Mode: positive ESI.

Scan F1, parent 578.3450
50.898 <3> / 53.027 <4> / 60.081 <4> <C3H10N+> / 86.096 <17> <C5H12N+> / 104.107 <72> <C5H14NO+> / 106.124 <4> / 125.000 <8> <C2H6O4P+> / 135.042 <4> / 184.073 <100> <C5H15NO4P+> / 236.757 <4> / 310.142 <4> <C12H25NO6P+> / 530.482 <4>
What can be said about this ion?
Likely the lipid PC 20:2;O (C28H52NO9P, [M+H]+). Estimated probability 0.83. tR 4.7 min.

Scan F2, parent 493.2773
53.066 <3> / 85.889 <5> / 246.302 <6> / 260.925 <5> / 267.084 <7> <C11H16NaO6+> / 315.229 <8> <C19H32NaO2+ (C6H10O6 lost)> / 341.209 <19> <C20H30NaO3+ (C5H12O5 lost)> / 447.890 <5> / 475.267 <100> <C25H40NaO7+ (H2O lost)> / 493.277 <75> <C25H42NaO8+ precursor>
Annotation?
Ion formula probably C25H42NaO8+. Estimated probability 0.71. tR 7.5 min.

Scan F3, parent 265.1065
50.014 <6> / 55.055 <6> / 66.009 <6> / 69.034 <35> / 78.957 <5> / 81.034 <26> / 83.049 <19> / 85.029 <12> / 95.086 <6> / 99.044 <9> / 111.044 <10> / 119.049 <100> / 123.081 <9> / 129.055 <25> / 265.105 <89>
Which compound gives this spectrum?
Neutral losses: C6H10O4 to 119.049. Small ions: 129.055 C6H9O3+, 123.081 C8H11O+, 111.044 C6H7O2+, 99.044 C5H7O2+, 95.086 C7H11+, 85.029 C4H5O2+, 83.049 C5H7O+, 81.034 C5H5O+, 69.034 C4H5O+, 55.055 C4H7+. No confident formula. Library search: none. tR 4.7 min.

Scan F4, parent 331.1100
171.081 <16> <C12H11O+ (C7H9ClO2 lost)> / 231.117 <19> <C18H15+ (CH5ClO3 lost)> / 232.124 <7> / 234.104 <6> / 235.112 <36> <C17H15O+ (C2H5ClO2 lost)> / 244.088 <7> / 245.095 <8> / 249.128 <22> <C18H17O+ (CH3ClO2 lost)> / 253.122 <20> <C17H17O2+ (C2H3ClO lost)> / 259.112 <51> <C19H15O+ (H5ClO2 lost)> / 260.120 <16> <C19H16O+•> / 262.100 <8> / 267.093 <6> <C18H16Cl+ (CH2O2 + H2O lost)> / 269.117 <6> <C17H17O3+ (C2H3Cl lost)> / 277.077 <8> <C19H14Cl+ (3 H2O lost)> / 277.122 <32> <C19H17O2+ (H3ClO lost)> / 285.103 <6> <C18H18ClO+ (CH2O2 lost)> / 295.089 <62> <C19H16ClO+ (2 H2O lost)> / 295.133 <8> <C19H19O3+ (HCl lost)> / 298.076 <11> <C18H15ClO2+•> / 313.099 <100> <C19H18ClO2+ (H2O lost)> / 331.110 <72> <C19H20ClO3+ precursor>
What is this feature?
Ion formula probably C19H20ClO3+. Estimated probability 0.77. tR 3.9 min.

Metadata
Source given for the study: environmental samples
Acquired on: Q Exactive
Preparation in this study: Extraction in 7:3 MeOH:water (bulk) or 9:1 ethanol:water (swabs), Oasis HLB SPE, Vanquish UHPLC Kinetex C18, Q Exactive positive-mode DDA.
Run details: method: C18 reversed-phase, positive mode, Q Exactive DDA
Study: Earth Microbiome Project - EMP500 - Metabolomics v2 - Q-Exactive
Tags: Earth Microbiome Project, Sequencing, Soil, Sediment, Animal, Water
